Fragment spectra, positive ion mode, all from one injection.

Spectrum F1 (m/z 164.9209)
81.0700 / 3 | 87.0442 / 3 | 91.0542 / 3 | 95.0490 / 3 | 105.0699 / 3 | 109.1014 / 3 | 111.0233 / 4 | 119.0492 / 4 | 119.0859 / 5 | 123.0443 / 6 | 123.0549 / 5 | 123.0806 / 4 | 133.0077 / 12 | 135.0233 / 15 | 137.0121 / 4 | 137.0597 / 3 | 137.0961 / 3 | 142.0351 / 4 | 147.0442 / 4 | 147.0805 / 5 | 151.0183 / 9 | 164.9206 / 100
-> Unknown. RT = 0.8 min

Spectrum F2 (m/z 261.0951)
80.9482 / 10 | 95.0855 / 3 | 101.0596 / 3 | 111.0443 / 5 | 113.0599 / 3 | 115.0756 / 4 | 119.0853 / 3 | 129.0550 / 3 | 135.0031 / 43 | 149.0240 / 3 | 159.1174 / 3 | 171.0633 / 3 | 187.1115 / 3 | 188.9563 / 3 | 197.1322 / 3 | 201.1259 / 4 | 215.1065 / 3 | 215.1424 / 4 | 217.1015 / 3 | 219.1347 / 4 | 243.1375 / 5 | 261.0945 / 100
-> Tentative composition C9H18NaO7+. This scan alone may not settle the call. RT = 0.8 min

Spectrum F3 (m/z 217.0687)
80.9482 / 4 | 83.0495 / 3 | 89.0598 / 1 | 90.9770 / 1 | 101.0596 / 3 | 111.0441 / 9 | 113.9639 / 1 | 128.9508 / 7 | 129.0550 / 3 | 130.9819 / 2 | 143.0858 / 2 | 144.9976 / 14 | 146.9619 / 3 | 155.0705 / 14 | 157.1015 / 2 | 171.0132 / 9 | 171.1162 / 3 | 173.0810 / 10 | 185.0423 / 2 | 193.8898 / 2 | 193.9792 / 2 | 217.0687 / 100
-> The ion is C7H14NaO6+. This scan alone may not settle the call. RT = 0.9 min

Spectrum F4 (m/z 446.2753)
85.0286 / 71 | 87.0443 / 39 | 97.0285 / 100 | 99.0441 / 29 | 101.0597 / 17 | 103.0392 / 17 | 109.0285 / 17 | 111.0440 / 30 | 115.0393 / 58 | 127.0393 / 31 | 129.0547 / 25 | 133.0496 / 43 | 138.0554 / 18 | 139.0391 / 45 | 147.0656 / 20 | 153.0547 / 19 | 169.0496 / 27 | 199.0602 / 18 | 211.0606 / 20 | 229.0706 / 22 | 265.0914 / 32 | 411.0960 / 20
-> Tentative composition C22H40NO8+. This scan alone may not settle the call. Confidence 0.70. RT = 0.9 min.
Annotated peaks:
85.0286 = C4H5O2+
87.0443 = C4H7O2+
97.0285 = C5H5O2+
99.0441 = C5H7O2+
101.0597 = C5H9O2+
103.0392 = C4H7O3+
109.0285 = C6H5O2+
111.0440 = C6H7O2+
115.0393 = C5H7O3+
127.0393 = C6H7O3+
133.0496 = C5H9O4+
139.0391 = C7H7O3+
147.0656 = C6H11O4+
153.0547 = C8H9O3+
169.0496 = C8H9O4+
199.0602 = C9H11O5+
211.0606 = C10H11O5+
229.0706 = C10H13O6+
265.0914 = C10H17O8+

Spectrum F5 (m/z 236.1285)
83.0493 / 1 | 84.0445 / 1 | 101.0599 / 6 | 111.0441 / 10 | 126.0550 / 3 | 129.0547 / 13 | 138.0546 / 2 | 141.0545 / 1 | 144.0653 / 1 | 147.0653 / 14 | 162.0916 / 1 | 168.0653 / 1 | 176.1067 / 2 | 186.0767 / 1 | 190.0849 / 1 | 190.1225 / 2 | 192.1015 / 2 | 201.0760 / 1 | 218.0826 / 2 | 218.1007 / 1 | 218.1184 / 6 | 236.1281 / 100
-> The ion is C13H18NO3+. Confidence 0.97. RT = 1.0 min.
Annotated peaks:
83.0493 = C5H7O+
84.0445 = C4H6NO+
101.0599 = C5H9O2+
111.0441 = C6H7O2+
126.0550 = C6H8NO2+
138.0546 = C7H8NO2+ loss of C6H10O
141.0545 = C7H9O3+ loss of C6H9N
144.0653 = C6H10NO3+ loss of C7H8
162.0916 = C10H12NO+ loss of C3H6O2
168.0653 = C8H10NO3+ loss of C5H8
176.1067 = C11H14NO+ loss of C2H4O2
190.1225 = C12H16NO+ loss of CH2O2
192.1015 = C11H14NO2+ loss of C2H4O
218.1184 = C13H16NO2+ loss of H2O
236.1281 = C13H18NO3+ (precursor)

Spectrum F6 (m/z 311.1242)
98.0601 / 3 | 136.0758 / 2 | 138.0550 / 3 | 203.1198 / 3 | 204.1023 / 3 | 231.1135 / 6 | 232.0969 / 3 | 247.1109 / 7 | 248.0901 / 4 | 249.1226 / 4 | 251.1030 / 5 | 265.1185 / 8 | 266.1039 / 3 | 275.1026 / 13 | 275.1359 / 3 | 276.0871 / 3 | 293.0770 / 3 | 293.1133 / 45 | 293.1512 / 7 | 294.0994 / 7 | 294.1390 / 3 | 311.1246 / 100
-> Likely formula C14H18N2O6 ([M+H]+, ion C14H19N2O6+). Confidence 0.88. RT = 1.0 min.
Annotated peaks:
98.0601 = C5H8NO+
136.0758 = C8H10NO+
138.0550 = C7H8NO2+
204.1023 = C12H14NO2+
231.1135 = C13H15N2O2+ loss of CH4O4
232.0969 = C13H14NO3+ loss of CH5NO3
251.1030 = C12H15N2O4+ loss of C2H4O2
265.1185 = C13H17N2O4+ loss of CH2O2
275.1026 = C14H15N2O4+ loss of 2 H2O
276.0871 = C14H14NO5+ loss of H2O + NH3
293.1133 = C14H17N2O5+ loss of H2O
311.1246 = C14H19N2O6+ (precursor)

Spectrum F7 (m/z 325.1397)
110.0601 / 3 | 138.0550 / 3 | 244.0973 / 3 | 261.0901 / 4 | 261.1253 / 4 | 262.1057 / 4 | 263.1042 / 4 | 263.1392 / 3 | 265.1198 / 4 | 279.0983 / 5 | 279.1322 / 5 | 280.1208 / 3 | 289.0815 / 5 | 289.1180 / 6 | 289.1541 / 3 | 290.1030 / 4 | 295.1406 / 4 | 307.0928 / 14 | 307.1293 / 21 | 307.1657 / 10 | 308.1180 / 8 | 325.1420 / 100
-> Neutral losses: H2O to 307.1293, 2 H2O to 289.1180, C2H6O to 279.0983, C2H4O2 to 265.1198. By mass alone: 138.0550 C7H8NO2+, 110.0601 C6H8NO+. RT = 1.0 min

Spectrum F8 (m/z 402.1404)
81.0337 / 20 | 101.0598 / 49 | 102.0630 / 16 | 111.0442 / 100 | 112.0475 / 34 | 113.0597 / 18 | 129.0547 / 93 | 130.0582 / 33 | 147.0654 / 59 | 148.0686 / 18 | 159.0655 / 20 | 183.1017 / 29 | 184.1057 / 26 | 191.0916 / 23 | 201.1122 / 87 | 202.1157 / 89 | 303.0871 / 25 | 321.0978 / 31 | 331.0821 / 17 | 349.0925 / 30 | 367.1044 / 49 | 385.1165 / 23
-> Likely formula C17H20O10 ([M+NH4]+, ion C17H24NO10+). Confidence 0.88. RT = 1.0 min.
Annotated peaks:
81.0337 = C5H5O+
101.0598 = C5H9O2+
111.0442 = C6H7O2+
113.0597 = C6H9O2+
147.0654 = C6H11O4+
159.0655 = C7H11O4+
183.1017 = C10H15O3+
191.0916 = C8H15O5+
201.1122 = C10H17O4+
303.0871 = C16H15O6+ loss of CH9NO4
321.0978 = C16H17O7+ loss of CH7NO3
331.0821 = C17H15O7+ loss of H9NO3
349.0925 = C17H17O8+ loss of 2 H2O + NH3

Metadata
Source given for the study: environmental samples
Mass spectrometer: Q Exactive
Study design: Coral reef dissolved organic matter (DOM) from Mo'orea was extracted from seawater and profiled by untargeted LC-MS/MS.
Material: seawater DOM (PPL extract)
Method: Q Exactive LC-MS/MS, PPL extract
Setting: coral reef, Mo'orea
Project: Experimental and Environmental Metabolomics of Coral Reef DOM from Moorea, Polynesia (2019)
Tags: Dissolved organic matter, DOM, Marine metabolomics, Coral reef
